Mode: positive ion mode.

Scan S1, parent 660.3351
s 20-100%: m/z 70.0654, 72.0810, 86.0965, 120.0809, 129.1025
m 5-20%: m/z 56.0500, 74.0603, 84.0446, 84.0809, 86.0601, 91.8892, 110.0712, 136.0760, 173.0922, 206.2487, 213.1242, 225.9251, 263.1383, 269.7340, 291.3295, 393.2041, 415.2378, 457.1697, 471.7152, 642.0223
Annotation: Tentative composition C31H46N7O9+. This ion alone may not settle the call. Elutes at 176 s.
Fragment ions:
- m/z 56.0500 C3H6N+
- m/z 70.0654 C4H8N+
- m/z 72.0810 C4H10N+
- m/z 74.0603 C3H8NO+
- m/z 84.0446 C4H6NO+
- m/z 84.0809 C5H10N+
- m/z 86.0601 C4H8NO+
- m/z 86.0965 C5H12N+
- m/z 110.0712 C5H8N3+
- m/z 120.0809 C8H10N+
- m/z 129.1025 C6H13N2O+
- m/z 136.0760 C8H10NO+
- m/z 173.0922 C7H13N2O3+
- m/z 213.1242 C10H17N2O3+
- m/z 263.1383 C14H19N2O3+
- m/z 393.2041 C21H25N6O2+
- m/z 415.2378 C27H31N2O2+
- m/z 457.1697 C17H25N6O9+

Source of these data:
Organism: Parabacteroides goldsteinii
Acquired on: Q Exactive
Preparation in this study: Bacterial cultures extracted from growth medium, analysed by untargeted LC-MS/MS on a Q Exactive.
This injection: strain: G000969835 | Parabacteroides goldsteinii CL02T12C30; material: bacterial culture; treatment: no bile acids (control); time: 72 h
Study: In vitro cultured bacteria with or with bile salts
